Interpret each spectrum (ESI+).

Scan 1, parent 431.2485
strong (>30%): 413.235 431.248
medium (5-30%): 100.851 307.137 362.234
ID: Composition C28H32FN2O+; not identified further. A better scan would help confirm this. RT = 345 s

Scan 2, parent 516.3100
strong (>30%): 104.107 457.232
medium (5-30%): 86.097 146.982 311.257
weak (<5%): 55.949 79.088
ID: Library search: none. No confident formula. Low-mass fragments fit 104.107 C5H14NO+, 86.097 C5H12N+. RT = 348 s

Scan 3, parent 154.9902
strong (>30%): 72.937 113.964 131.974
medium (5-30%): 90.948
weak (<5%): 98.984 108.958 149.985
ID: Reads as inorganic or metal-containing ion. Estimated probability 0.80. RT = 349 s

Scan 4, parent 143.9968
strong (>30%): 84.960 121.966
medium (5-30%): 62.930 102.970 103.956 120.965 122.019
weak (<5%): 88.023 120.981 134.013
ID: Reads as inorganic or metal-containing ion. Estimated probability 0.80. RT = 351 s

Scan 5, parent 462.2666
strong (>30%): 126.022 [C2H8NO3S+] 209.133 [C16H17+] 319.242 [C24H31+ loss of C2H9NO4S] 337.252 [C24H33O+ loss of C2H7NO3S] 419.217 462.266 [C26H40NO4S+ precursor]
medium (5-30%): 159.117 [C12H15+] 213.164 [C16H21+] 227.143 [C16H19O+] 299.258 [C18H35O3+ loss of C8H5NOS]
ID: Tentative composition C26H40NO4S+. Estimated probability 0.64. RT = 352 s

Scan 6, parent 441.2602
strong (>30%): 98.984 [H4O4P+] 155.011 [C3H8O5P+]
medium (5-30%): 57.034 [C3H5O+] 69.070 [C5H9+] 83.086 [C6H11+] 95.086 [C7H11+] 97.101 [C7H13+] 173.021 [C3H10O6P+] 229.047 [C6H14O7P+]
weak (<5%): 300.261
ID: A weak lead: LPG O-14:1, C20H41O8P, [M+H]+. Estimated probability 0.64. RT = 354 s

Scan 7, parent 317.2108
strong (>30%): 317.211 [C20H29O3+ precursor]
medium (5-30%): 149.096 [C10H13O+ loss of C10H16O2] 271.205
weak (<5%): 62.999 74.040
ID: C20H29O3+; most likely C20H28O3 as [M+H]+. No structure assigned. Class: Prenol lipids. Estimated probability 0.89. RT = 355 s.
Possible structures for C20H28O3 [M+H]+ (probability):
12-Hydroxydehydroabietic Acid, CC(C)c1cc2c(cc1O)C1(C)CCCC(C)(C(=O)O)C1CC2 (36%)
4beta-Carboxy-19-nortotarol, CC(C)c1c(O)ccc2c1CCC1C(C)(C(=O)O)CCCC21C (8%)
Inumakoic acid, CC(C)c1ccc(O)c2c1CCC1C(C)(C(=O)O)CCCC21C (7%)
CC(C)Oc1ccc2c(c1)C1(C)CCCC(C)(C(=O)O)C1CC2 (3%)
other (46%)

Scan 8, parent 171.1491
strong (>30%): 72.045 [C3H6NO+ loss of C6H13N] 89.071 [C3H9N2O+ loss of C6H10] 148.978 171.149 [C9H19N2O+ precursor]
medium (5-30%): 107.950 116.972 130.967 143.085 155.827 156.094
ID: Tentatively 3-Cyclohexyl-1,1-dimethylurea, CN(C)C(=O)NC1CCCCC1 (C9H18N2O, [M+H]+). Estimated probability 0.54. RT = 358 s.
Possible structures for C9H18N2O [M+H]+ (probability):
3-Cyclohexyl-1,1-dimethylurea, CN(C)C(=O)NC1CCCCC1 (54%)
other (46%)

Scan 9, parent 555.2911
strong (>30%): 98.984 [H4O4P+] 155.010 [C3H8O5P+] 313.273 [C19H37O3+]
medium (5-30%): 57.070 [C4H9+] 67.055 [C5H7+] 71.086 [C5H11+] 81.070 [C6H9+] 85.102 [C6H13+] 95.086 [C7H11+] 429.417
ID: A weak lead: LPI 16:0, C25H49O12P, [M+H-H2O]+. Estimated probability 0.64. RT = 360 s

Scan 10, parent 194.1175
strong (>30%): 135.044 [C8H7O2+ loss of C3H9N] 194.118 [C11H16NO2+ precursor]
medium (5-30%): 58.066 [C3H8N+ loss of C8H8O2]
weak (<5%): 81.070 107.050 129.979 133.069 148.977 175.148
ID: Tentatively (4-carboxyphenyl)methyl-trimethylazanium, C[N+](C)(C)Cc1ccc(C(=O)O)cc1 (C11H16NO2, [M]+). Estimated probability 0.58. RT = 362 s.
Possible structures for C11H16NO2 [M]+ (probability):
(4-carboxyphenyl)methyl-trimethylazanium, C[N+](C)(C)Cc1ccc(C(=O)O)cc1 (58%)
(3-carboxyphenyl)methyl-trimethylazanium, C[N+](C)(C)Cc1cccc(C(=O)O)c1 (6%)
other (36%)

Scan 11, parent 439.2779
strong (>30%): 439.278 [C21H40N2NaO6+ precursor]
medium (5-30%): 128.032 [C3H7NNaO3+] 352.246 [C18H35NNaO4+ loss of C3H5NO2]
weak (<5%): 312.295 338.841
ID: Tentative composition C21H40N2NaO6+. Estimated probability 0.84. RT = 362 s

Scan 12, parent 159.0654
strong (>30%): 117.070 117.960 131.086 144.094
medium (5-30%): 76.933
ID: Reads as inorganic or metal-containing ion. A better scan would help confirm this. Estimated probability 0.78. RT = 365 s

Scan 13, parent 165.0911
strong (>30%): 119.086 [C9H11+ loss of CH2O2] 137.060 [C8H9O2+ loss of C2H4] 137.096 [C9H13O+ loss of CO] 142.967 147.080 [C10H11O+ loss of H2O] 148.087 165.091 [C10H13O2+ precursor]
medium (5-30%): 107.060 109.101 [C8H13+ loss of C2O2] 124.087
ID: C10H13O2+; most likely C10H12O2 as [M+H]+. No structure assigned. Estimated probability 0.80. RT = 368 s.
Possible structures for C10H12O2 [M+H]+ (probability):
Thymoquinone, CC1=CC(=O)C(C(C)C)=CC1=O (26%)
3-methyl-6-propan-2-ylcyclohexa-3,5-diene-1,2-dione, CC1=CC=C(C(C)C)C(=O)C1=O (9%)
2-methyl-6-propan-2-ylcyclohexa-2,5-diene-1,4-dione, CC1=CC(=O)C=C(C(C)C)C1=O (7%)
2-ethylidene-4-propan-2-ylcyclopent-4-ene-1,3-dione, CC=C1C(=O)C=C(C(C)C)C1=O (5%)
2,6-dimethyl-2,3-dihydro-1-benzofuran-4-ol, Cc1cc(O)c2c(c1)OC(C)C2 (4%)
other (49%)

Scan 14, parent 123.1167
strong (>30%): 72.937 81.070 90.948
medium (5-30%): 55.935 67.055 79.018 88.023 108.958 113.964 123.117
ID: Composition C9H15+; not identified further. A better scan would help confirm this. Some main peaks are unassigned, so the spectrum may be mixed. RT = 374 s

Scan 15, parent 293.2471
strong (>30%): 67.055 [C5H7+] 81.070 [C6H9+] 95.086 [C7H11+ loss of C12H22O2] 109.101 [C8H13+ loss of C11H20O2] 121.101 [C9H13+ loss of C10H20O2] 123.117 [C9H15+ loss of C10H18O2] 275.201
medium (5-30%): 135.117 [C10H15+ loss of C9H18O2] 149.096 [C10H13O+ loss of C9H20O] 293.247 [C19H33O2+ precursor]
ID: A weak lead: FA 18:3 methyl ester, C19H32O2, [M+H]+. Estimated probability 0.82. RT = 375 s

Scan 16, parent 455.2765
strong (>30%): 98.984 [H4O4P+] 155.011 [C3H8O5P+]
medium (5-30%): 173.021 [C3H10O6P+] 229.048 [C6H14O7P+]
weak (<5%): 57.034 69.070 71.086 83.086 [C6H11+] 97.101 [C7H13+] 111.117
ID: A weak lead: LPG O-15:1, C21H43O8P, [M+H]+. Estimated probability 0.51. RT = 375 s

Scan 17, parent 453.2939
strong (>30%): 453.294 [C22H42N2NaO6+ precursor]
medium (5-30%): 128.032 [C3H7NNaO3+] 366.263
weak (<5%): 50.079 312.842
ID: Tentative composition C22H42N2NaO6+. Estimated probability 0.84. RT = 378 s.
Possible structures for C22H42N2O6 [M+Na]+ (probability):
N-3-hydroxy-13-methyl-hexadecanoyl glycyl-serine, CC(C)CCCCCCCCCCCC(O)CC(=O)NCC(=O)NC(CO)C(=O)O (12%)
other (88%)

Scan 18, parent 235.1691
strong (>30%): 235.170 [C15H23O2+ precursor]
medium (5-30%): 57.070 [C4H9+ loss of C11H14O2] 90.900 179.107 [C11H15O2+ loss of C4H8]
weak (<5%): 89.111
ID: C15H23O2+; most likely C15H22O2 as [M+H]+. No structure assigned. Estimated probability 0.86. RT = 379 s.
Possible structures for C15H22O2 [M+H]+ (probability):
3,5-Ditert-butyl-4-hydroxybenzaldehyde, CC(C)(C)c1cc(C=O)cc(C(C)(C)C)c1O (44%)
3,5-Di-tert-butylsalicylaldehyde, CC(C)(C)c1cc(C=O)c(O)c(C(C)(C)C)c1 (8%)
2-methylpropyl 4-tert-butylbenzoate, CC(C)COC(=O)c1ccc(C(C)(C)C)cc1 (4%)
other (44%)

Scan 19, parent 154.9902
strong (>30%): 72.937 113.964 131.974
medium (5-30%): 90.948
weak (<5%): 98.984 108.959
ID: Reads as inorganic or metal-containing ion. Estimated probability 0.80. RT = 379 s

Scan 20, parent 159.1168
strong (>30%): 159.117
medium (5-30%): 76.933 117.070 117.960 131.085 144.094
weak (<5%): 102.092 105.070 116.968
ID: Composition C12H15+; not identified further. RT = 379 s

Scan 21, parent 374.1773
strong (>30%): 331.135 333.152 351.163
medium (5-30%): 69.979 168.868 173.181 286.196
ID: Reads as metal adduct ion. Estimated probability 0.58. RT = 381 s

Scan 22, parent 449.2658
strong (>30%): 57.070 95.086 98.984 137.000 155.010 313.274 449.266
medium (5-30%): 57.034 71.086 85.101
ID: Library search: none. Ranked ion formulas (unconfirmed): C22H42O7P+, score 0.56. If right, neutral C22H41O7P, [M+H]+. Under C22H42O7P+: fragments: 313.274 C19H37O3+, 155.010 C3H8O5P+, 137.000 C3H6O4P+, 98.984 H4O4P+, 95.086 C7H11+, 85.101 C6H13+, 71.086 C5H11+, 57.070 C4H9+, 57.034 C3H5O+. RT = 382 s

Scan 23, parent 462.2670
strong (>30%): 126.022 [C2H8NO3S+] 209.133 [C16H17+] 227.143 [C16H19O+] 319.244 [C21H35S+ loss of C5H5NO4] 337.253 [C24H33O+ loss of C2H7NO3S] 462.267 [C26H40NO4S+ precursor]
medium (5-30%): 107.086 [C8H11+] 159.117 [C12H15+] 208.064 [C7H14NO4S+] 227.179 [C17H23+]
ID: Tentative composition C26H40NO4S+. Estimated probability 0.64. RT = 383 s

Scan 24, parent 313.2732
strong (>30%): 57.070 [C4H9+] 71.086 [C5H11+] 313.274 [C19H37O3+ precursor]
medium (5-30%): 76.040 81.070 [C6H9+] 83.086 [C6H11+] 85.101 [C6H13+] 95.086 [C7H11+] 97.101 [C7H13+] 109.101 [C8H13+]
ID: Likely the lipid MG 16:0 (C19H38O4, [M+H-H2O]+). Estimated probability 0.82. RT = 385 s

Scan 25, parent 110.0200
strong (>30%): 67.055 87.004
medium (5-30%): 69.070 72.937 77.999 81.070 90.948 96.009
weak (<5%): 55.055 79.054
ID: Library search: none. No confident formula. RT = 386 s

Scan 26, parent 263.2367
strong (>30%): 81.070 [C6H9+ loss of C12H22O] 95.086 [C7H11+ loss of C11H20O] 109.101 [C8H13+ loss of C10H18O] 245.226 [C18H29+ loss of H2O] 263.237 [C18H31O+ precursor]
medium (5-30%): 67.055 [C5H7+ loss of C13H24O] 121.101 [C9H13+ loss of C9H18O] 123.117 [C9H15+ loss of C9H16O] 135.117 [C10H15+ loss of C8H16O] 149.133 [C11H17+ loss of C7H14O]
ID: Composition C18H31O+; not identified further. Class: Fatty Acyls. Estimated probability 1.00. RT = 387 s

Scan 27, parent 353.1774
strong (>30%): 333.150 335.167 [C20H20FN4+ loss of H2O] 353.178 [C20H22FN4O+ precursor]
medium (5-30%): 331.135 336.171
weak (<5%): 125.124 167.145
ID: C20H22FN4O+; most likely C20H21FN4O as [M+H]+. No structure assigned. A better scan would help confirm this. Estimated probability 0.72. RT = 388 s

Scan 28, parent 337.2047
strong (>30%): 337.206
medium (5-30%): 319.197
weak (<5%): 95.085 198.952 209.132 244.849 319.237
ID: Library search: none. Ranked ion formulas (unconfirmed): C17H29N4OS+, score 0.40. Low-mass fragments fit 95.085 C7H11+. RT = 388 s

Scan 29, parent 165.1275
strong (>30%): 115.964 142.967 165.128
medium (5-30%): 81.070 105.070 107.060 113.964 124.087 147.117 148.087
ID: Composition C11H17O+; not identified further. A better scan would help confirm this. RT = 388 s

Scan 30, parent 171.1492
strong (>30%): 72.045 [C3H6NO+ loss of C6H13N] 89.071 [C3H9N2O+ loss of C6H10] 148.977 171.150 [C9H19N2O+ precursor]
medium (5-30%): 72.938 83.086 [C6H11+ loss of C3H8N2O] 95.905 116.972 130.967
weak (<5%): 125.961
ID: Tentatively 3-Cyclohexyl-1,1-dimethylurea, CN(C)C(=O)NC1CCCCC1 (C9H18N2O, [M+H]+). Estimated probability 0.58. RT = 390 s.
Possible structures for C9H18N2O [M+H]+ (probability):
3-Cyclohexyl-1,1-dimethylurea, CN(C)C(=O)NC1CCCCC1 (58%)
other (42%)

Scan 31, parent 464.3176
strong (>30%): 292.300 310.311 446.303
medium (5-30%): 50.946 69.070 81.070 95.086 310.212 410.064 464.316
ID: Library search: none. No confident formula. Low-mass fragments fit 95.086 C7H11+, 81.070 C6H9+, 69.070 C5H9+. RT = 390 s

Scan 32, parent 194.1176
strong (>30%): 135.044 [C8H7O2+ loss of C3H9N] 194.118 [C11H16NO2+ precursor]
medium (5-30%): 58.066 [C3H8N+ loss of C8H8O2]
weak (<5%): 81.070 95.086 107.049 [C7H7O+ loss of C4H9NO] 109.101 133.101 135.117 175.149
ID: Tentatively (4-carboxyphenyl)methyl-trimethylazanium, C[N+](C)(C)Cc1ccc(C(=O)O)cc1 (C11H16NO2, [M]+). Estimated probability 0.57. RT = 393 s.
Possible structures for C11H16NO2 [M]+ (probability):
(4-carboxyphenyl)methyl-trimethylazanium, C[N+](C)(C)Cc1ccc(C(=O)O)cc1 (57%)
(3-carboxyphenyl)methyl-trimethylazanium, C[N+](C)(C)Cc1cccc(C(=O)O)c1 (6%)
other (37%)

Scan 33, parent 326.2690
strong (>30%): 76.040 [C2H6NO2+]
medium (5-30%): 67.055 [C5H7+] 81.070 [C6H9+] 95.086 [C7H11+] 97.101 [C7H13+] 109.101 [C8H13+] 121.101 [C9H13+] 135.117 [C10H15+ loss of C9H21NO3] 233.226 [C17H29+ loss of C2H7NO3] 326.270 [C19H36NO3+ precursor]
ID: Likely the lipid FA 17:1 amide of glycine (C19H35NO3, [M+H]+). Estimated probability 0.74. RT = 408 s

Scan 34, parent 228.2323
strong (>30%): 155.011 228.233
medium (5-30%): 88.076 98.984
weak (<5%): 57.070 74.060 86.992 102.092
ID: Composition C14H30NO+; not identified further. RT = 409 s

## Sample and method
Sample origin: Mus musculus
Instrument: Q Exactive
Preparation in this study: Fecal pellets extracted in 50% methanol with bead homogenization, dried and resuspended in 50% methanol with sulfadimethoxine. Injected 5 uL on a C18 Kinetex column, water/acetonitrile with formic acid, Q Exactive positive mode DDA.
Sample: latitude and longitude as deposited: 40.10 N, 107.25 W; time: day 62; method: C18 reverse phase, positive mode, Q Exactive; social defeat: SHC; treatment: heat-killed Mycobacterium vaccae immunization (vs vehicle); setting: normal light:dark cycle; material: feces; strain: C57BL/6N
Dataset: ONR Primary - Stool
